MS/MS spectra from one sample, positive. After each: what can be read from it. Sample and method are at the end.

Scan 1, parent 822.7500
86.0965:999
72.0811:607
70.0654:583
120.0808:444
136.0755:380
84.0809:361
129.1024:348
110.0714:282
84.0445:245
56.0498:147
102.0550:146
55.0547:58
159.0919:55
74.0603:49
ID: Small ions: 159.0919 C10H11N2+, 136.0755 C8H10NO+, 120.0808 C8H10N+, 110.0714 C5H8N3+, 102.0550 C4H8NO2+, 86.0965 C5H12N+, 84.0809 C5H10N+, 84.0445 C4H6NO+, 72.0811 C4H10N+, 70.0654 C4H8N+, 56.0498 C3H6N+, 55.0547 C4H7+. Possible markers: 136.0755 (tyrosine immonium), 120.0808 (phenylalanine immonium), 110.0714 (histidine immonium). Eluted at 311 s.

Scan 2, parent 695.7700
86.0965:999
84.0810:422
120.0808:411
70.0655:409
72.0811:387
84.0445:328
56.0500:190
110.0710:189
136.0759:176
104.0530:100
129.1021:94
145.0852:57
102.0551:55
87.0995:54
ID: Small ions: 136.0759 C8H10NO+, 120.0808 C8H10N+, 110.0710 C5H8N3+, 102.0551 C4H8NO2+, 86.0965 C5H12N+, 84.0810 C5H10N+, 84.0445 C4H6NO+, 72.0811 C4H10N+, 70.0655 C4H8N+, 56.0500 C3H6N+. Possible markers: 136.0759 (tyrosine immonium), 120.0808 (phenylalanine immonium), 110.0710 (histidine immonium). Eluted at 323 s.

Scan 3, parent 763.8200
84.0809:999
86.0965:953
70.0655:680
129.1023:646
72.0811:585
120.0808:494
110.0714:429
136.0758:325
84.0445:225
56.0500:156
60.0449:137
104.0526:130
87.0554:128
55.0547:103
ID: Small ions: 136.0758 C8H10NO+, 120.0808 C8H10N+, 110.0714 C5H8N3+, 87.0554 C3H7N2O+, 86.0965 C5H12N+, 84.0809 C5H10N+, 84.0445 C4H6NO+, 72.0811 C4H10N+, 70.0655 C4H8N+, 60.0449 C2H6NO+, 56.0500 C3H6N+, 55.0547 C4H7+. Possible markers: 136.0758 (tyrosine immonium), 120.0808 (phenylalanine immonium), 110.0714 (histidine immonium). Eluted at 276 s.

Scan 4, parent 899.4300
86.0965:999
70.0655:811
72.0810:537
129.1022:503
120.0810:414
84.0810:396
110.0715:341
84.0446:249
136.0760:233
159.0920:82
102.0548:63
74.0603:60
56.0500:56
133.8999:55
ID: Small ions: 159.0920 C10H11N2+, 136.0760 C8H10NO+, 120.0810 C8H10N+, 110.0715 C5H8N3+, 102.0548 C4H8NO2+, 86.0965 C5H12N+, 84.0810 C5H10N+, 84.0446 C4H6NO+, 74.0603 C3H8NO+, 72.0810 C4H10N+, 70.0655 C4H8N+, 56.0500 C3H6N+. Possible markers: 136.0760 (tyrosine immonium), 120.0810 (phenylalanine immonium), 110.0715 (histidine immonium). Eluted at 253 s.

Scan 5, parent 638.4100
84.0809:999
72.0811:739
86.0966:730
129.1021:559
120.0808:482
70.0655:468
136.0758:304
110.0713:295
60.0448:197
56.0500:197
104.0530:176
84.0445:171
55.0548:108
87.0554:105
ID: Small ions: 136.0758 C8H10NO+, 120.0808 C8H10N+, 110.0713 C5H8N3+, 87.0554 C3H7N2O+, 86.0966 C5H12N+, 84.0809 C5H10N+, 84.0445 C4H6NO+, 72.0811 C4H10N+, 70.0655 C4H8N+, 60.0448 C2H6NO+, 56.0500 C3H6N+, 55.0548 C4H7+. Possible markers: 136.0758 (tyrosine immonium), 120.0808 (phenylalanine immonium), 110.0713 (histidine immonium). Eluted at 278 s.

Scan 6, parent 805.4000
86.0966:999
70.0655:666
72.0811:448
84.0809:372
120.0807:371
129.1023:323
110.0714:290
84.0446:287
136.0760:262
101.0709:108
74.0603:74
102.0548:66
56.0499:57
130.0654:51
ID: Small ions: 136.0760 C8H10NO+, 130.0654 C9H8N+, 120.0807 C8H10N+, 110.0714 C5H8N3+, 102.0548 C4H8NO2+, 101.0709 C4H9N2O+, 86.0966 C5H12N+, 84.0809 C5H10N+, 84.0446 C4H6NO+, 74.0603 C3H8NO+, 72.0811 C4H10N+, 70.0655 C4H8N+, 56.0499 C3H6N+. Possible markers: 136.0760 (tyrosine immonium), 120.0807 (phenylalanine immonium), 110.0714 (histidine immonium). Eluted at 255 s.

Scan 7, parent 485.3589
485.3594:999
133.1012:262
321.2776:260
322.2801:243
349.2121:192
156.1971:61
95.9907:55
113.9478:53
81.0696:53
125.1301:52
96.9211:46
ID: Small ions: 133.1012 C10H13+, 81.0696 C6H9+. Eluted at 461 s.

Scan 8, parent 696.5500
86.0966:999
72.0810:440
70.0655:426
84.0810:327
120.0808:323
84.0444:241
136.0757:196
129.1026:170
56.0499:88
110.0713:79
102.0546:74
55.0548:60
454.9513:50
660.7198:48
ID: Small ions: 136.0757 C8H10NO+, 120.0808 C8H10N+, 110.0713 C5H8N3+, 102.0546 C4H8NO2+, 86.0966 C5H12N+, 84.0810 C5H10N+, 84.0444 C4H6NO+, 72.0810 C4H10N+, 70.0655 C4H8N+, 56.0499 C3H6N+, 55.0548 C4H7+. Possible markers: 136.0757 (tyrosine immonium), 120.0808 (phenylalanine immonium), 86.0966 (leucine or isoleucine immonium). Eluted at 324 s.

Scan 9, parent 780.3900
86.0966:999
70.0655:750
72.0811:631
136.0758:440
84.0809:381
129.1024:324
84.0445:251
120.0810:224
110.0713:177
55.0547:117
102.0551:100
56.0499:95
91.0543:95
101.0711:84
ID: Small ions: 136.0758 C8H10NO+, 120.0810 C8H10N+, 110.0713 C5H8N3+, 102.0551 C4H8NO2+, 101.0711 C4H9N2O+, 91.0543 C7H7+, 86.0966 C5H12N+, 84.0809 C5H10N+, 84.0445 C4H6NO+, 72.0811 C4H10N+, 70.0655 C4H8N+, 56.0499 C3H6N+, 55.0547 C4H7+. Possible markers: 136.0758 (tyrosine immonium), 120.0810 (phenylalanine immonium), 110.0713 (histidine immonium). Eluted at 283 s.

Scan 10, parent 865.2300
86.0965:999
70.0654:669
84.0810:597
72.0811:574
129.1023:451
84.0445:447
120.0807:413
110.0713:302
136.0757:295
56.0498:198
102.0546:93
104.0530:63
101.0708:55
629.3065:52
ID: Small ions: 136.0757 C8H10NO+, 120.0807 C8H10N+, 110.0713 C5H8N3+, 102.0546 C4H8NO2+, 101.0708 C4H9N2O+, 86.0965 C5H12N+, 84.0810 C5H10N+, 84.0445 C4H6NO+, 72.0811 C4H10N+, 70.0654 C4H8N+, 56.0498 C3H6N+. Possible markers: 136.0757 (tyrosine immonium), 120.0807 (phenylalanine immonium), 110.0713 (histidine immonium). Eluted at 312 s.

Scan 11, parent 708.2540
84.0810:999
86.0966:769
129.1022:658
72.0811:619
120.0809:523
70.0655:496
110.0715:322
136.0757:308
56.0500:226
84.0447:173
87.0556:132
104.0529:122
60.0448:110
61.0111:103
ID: Small ions: 136.0757 C8H10NO+, 120.0809 C8H10N+, 110.0715 C5H8N3+, 87.0556 C3H7N2O+, 86.0966 C5H12N+, 84.0810 C5H10N+, 84.0447 C4H6NO+, 72.0811 C4H10N+, 70.0655 C4H8N+, 60.0448 C2H6NO+, 56.0500 C3H6N+. Possible markers: 136.0757 (tyrosine immonium), 120.0809 (phenylalanine immonium), 110.0715 (histidine immonium). Eluted at 273 s.

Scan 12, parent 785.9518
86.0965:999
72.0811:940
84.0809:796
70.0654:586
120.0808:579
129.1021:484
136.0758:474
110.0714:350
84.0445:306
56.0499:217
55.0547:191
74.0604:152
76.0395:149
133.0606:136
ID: Small ions: 136.0758 C8H10NO+, 120.0808 C8H10N+, 110.0714 C5H8N3+, 86.0965 C5H12N+, 84.0809 C5H10N+, 84.0445 C4H6NO+, 76.0395 C2H6NO2+, 74.0604 C3H8NO+, 72.0811 C4H10N+, 70.0654 C4H8N+, 56.0499 C3H6N+, 55.0547 C4H7+. Possible markers: 136.0758 (tyrosine immonium), 120.0808 (phenylalanine immonium), 110.0714 (histidine immonium). Eluted at 285 s.

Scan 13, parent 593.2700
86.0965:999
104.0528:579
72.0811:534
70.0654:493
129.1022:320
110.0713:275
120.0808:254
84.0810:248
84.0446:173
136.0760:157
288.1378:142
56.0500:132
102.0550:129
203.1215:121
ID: Small ions: 136.0760 C8H10NO+, 120.0808 C8H10N+, 110.0713 C5H8N3+, 102.0550 C4H8NO2+, 86.0965 C5H12N+, 84.0810 C5H10N+, 84.0446 C4H6NO+, 72.0811 C4H10N+, 70.0654 C4H8N+, 56.0500 C3H6N+. Possible markers: 136.0760 (tyrosine immonium), 120.0808 (phenylalanine immonium), 110.0713 (histidine immonium). Eluted at 173 s.

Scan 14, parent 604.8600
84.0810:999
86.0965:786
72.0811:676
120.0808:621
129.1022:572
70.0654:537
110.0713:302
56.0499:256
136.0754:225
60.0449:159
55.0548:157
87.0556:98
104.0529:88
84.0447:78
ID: Small ions: 136.0754 C8H10NO+, 120.0808 C8H10N+, 110.0713 C5H8N3+, 87.0556 C3H7N2O+, 86.0965 C5H12N+, 84.0810 C5H10N+, 84.0447 C4H6NO+, 72.0811 C4H10N+, 70.0654 C4H8N+, 60.0449 C2H6NO+, 56.0499 C3H6N+, 55.0548 C4H7+. Possible markers: 136.0754 (tyrosine immonium), 120.0808 (phenylalanine immonium), 110.0713 (histidine immonium). Eluted at 280 s.

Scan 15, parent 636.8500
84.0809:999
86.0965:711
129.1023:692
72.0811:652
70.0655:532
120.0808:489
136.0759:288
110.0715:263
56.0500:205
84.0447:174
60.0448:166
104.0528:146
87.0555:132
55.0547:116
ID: Small ions: 136.0759 C8H10NO+, 120.0808 C8H10N+, 110.0715 C5H8N3+, 87.0555 C3H7N2O+, 86.0965 C5H12N+, 84.0809 C5H10N+, 84.0447 C4H6NO+, 72.0811 C4H10N+, 70.0655 C4H8N+, 60.0448 C2H6NO+, 56.0500 C3H6N+, 55.0547 C4H7+. Possible markers: 136.0759 (tyrosine immonium), 120.0808 (phenylalanine immonium), 110.0715 (histidine immonium). Eluted at 269 s.

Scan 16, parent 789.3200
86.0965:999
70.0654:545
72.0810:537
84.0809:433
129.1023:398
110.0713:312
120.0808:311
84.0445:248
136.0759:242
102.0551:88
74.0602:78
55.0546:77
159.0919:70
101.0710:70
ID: Small ions: 159.0919 C10H11N2+, 136.0759 C8H10NO+, 120.0808 C8H10N+, 110.0713 C5H8N3+, 102.0551 C4H8NO2+, 101.0710 C4H9N2O+, 86.0965 C5H12N+, 84.0809 C5H10N+, 84.0445 C4H6NO+, 74.0602 C3H8NO+, 72.0810 C4H10N+, 70.0654 C4H8N+, 55.0546 C4H7+. Possible markers: 136.0759 (tyrosine immonium), 120.0808 (phenylalanine immonium), 110.0713 (histidine immonium). Eluted at 286 s.

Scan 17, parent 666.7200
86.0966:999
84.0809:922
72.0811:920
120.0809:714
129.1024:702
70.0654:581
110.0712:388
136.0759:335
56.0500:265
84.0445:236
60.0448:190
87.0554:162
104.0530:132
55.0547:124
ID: Small ions: 136.0759 C8H10NO+, 120.0809 C8H10N+, 110.0712 C5H8N3+, 87.0554 C3H7N2O+, 86.0966 C5H12N+, 84.0809 C5H10N+, 84.0445 C4H6NO+, 72.0811 C4H10N+, 70.0654 C4H8N+, 60.0448 C2H6NO+, 56.0500 C3H6N+, 55.0547 C4H7+. Possible markers: 136.0759 (tyrosine immonium), 120.0809 (phenylalanine immonium), 110.0712 (histidine immonium). Eluted at 267 s.

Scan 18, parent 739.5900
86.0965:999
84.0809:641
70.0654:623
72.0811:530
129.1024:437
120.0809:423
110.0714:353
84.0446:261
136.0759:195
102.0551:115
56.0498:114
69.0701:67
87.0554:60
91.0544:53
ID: Small ions: 136.0759 C8H10NO+, 120.0809 C8H10N+, 110.0714 C5H8N3+, 102.0551 C4H8NO2+, 91.0544 C7H7+, 87.0554 C3H7N2O+, 86.0965 C5H12N+, 84.0809 C5H10N+, 84.0446 C4H6NO+, 72.0811 C4H10N+, 70.0654 C4H8N+, 69.0701 C5H9+, 56.0498 C3H6N+. Possible markers: 136.0759 (tyrosine immonium), 120.0809 (phenylalanine immonium), 110.0714 (histidine immonium). Eluted at 275 s.

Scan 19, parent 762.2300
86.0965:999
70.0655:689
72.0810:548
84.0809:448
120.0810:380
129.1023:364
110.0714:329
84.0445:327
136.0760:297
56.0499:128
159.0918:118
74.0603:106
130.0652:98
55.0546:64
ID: Small ions: 159.0918 C10H11N2+, 136.0760 C8H10NO+, 130.0652 C9H8N+, 120.0810 C8H10N+, 110.0714 C5H8N3+, 86.0965 C5H12N+, 84.0809 C5H10N+, 84.0445 C4H6NO+, 74.0603 C3H8NO+, 72.0810 C4H10N+, 70.0655 C4H8N+, 56.0499 C3H6N+, 55.0546 C4H7+. Possible markers: 136.0760 (tyrosine immonium), 120.0810 (phenylalanine immonium), 110.0714 (histidine immonium). Eluted at 294 s.

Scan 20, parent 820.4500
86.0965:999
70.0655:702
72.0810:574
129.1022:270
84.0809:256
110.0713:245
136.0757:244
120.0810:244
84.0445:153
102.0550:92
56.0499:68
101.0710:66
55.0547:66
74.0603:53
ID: Small ions: 136.0757 C8H10NO+, 120.0810 C8H10N+, 110.0713 C5H8N3+, 102.0550 C4H8NO2+, 101.0710 C4H9N2O+, 86.0965 C5H12N+, 84.0809 C5H10N+, 84.0445 C4H6NO+, 74.0603 C3H8NO+, 72.0810 C4H10N+, 70.0655 C4H8N+, 56.0499 C3H6N+, 55.0547 C4H7+. Possible markers: 136.0757 (tyrosine immonium), 120.0810 (phenylalanine immonium), 110.0713 (histidine immonium). Eluted at 226 s.

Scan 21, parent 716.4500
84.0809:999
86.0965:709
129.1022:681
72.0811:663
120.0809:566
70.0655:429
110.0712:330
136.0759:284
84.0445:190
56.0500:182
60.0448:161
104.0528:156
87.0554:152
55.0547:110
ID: Small ions: 136.0759 C8H10NO+, 120.0809 C8H10N+, 110.0712 C5H8N3+, 87.0554 C3H7N2O+, 86.0965 C5H12N+, 84.0809 C5H10N+, 84.0445 C4H6NO+, 72.0811 C4H10N+, 70.0655 C4H8N+, 60.0448 C2H6NO+, 56.0500 C3H6N+, 55.0547 C4H7+. Possible markers: 136.0759 (tyrosine immonium), 120.0809 (phenylalanine immonium), 110.0712 (histidine immonium). Eluted at 272 s.

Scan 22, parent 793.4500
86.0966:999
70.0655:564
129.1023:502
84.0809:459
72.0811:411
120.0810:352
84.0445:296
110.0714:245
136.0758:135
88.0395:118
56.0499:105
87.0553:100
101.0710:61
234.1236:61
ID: Small ions: 136.0758 C8H10NO+, 120.0810 C8H10N+, 110.0714 C5H8N3+, 101.0710 C4H9N2O+, 88.0395 C3H6NO2+, 87.0553 C3H7N2O+, 86.0966 C5H12N+, 84.0809 C5H10N+, 84.0445 C4H6NO+, 72.0811 C4H10N+, 70.0655 C4H8N+, 56.0499 C3H6N+. Possible markers: 120.0810 (phenylalanine immonium), 110.0714 (histidine immonium), 86.0966 (leucine or isoleucine immonium). Eluted at 256 s.

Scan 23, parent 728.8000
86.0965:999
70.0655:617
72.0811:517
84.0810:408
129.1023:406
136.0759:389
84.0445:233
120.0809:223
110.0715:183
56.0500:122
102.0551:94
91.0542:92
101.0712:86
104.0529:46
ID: Small ions: 120.0809 C8H10N+, 91.0542 C7H7+, 86.0965 C5H12N+, 84.0810 C5H10N+, 72.0811 C4H10N+, 70.0655 C4H8N+, 56.0500 C3H6N+. Possible markers: 120.0809 (phenylalanine immonium), 86.0965 (leucine or isoleucine immonium), 84.0810 (lysine or pipecolate immonium). Tentative formulas, best first: C51H102N+ 0.73. Eluted at 282 s.

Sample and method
Organism: Mus musculus
MS platform: Q Exactive
Study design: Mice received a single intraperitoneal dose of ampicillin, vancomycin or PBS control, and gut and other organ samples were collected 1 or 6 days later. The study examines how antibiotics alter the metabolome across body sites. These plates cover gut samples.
Extract: methanol-water (1:1)
Material: colon
Method: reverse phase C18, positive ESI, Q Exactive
Title: ABX 3D Mouse Plates 1-16
Repository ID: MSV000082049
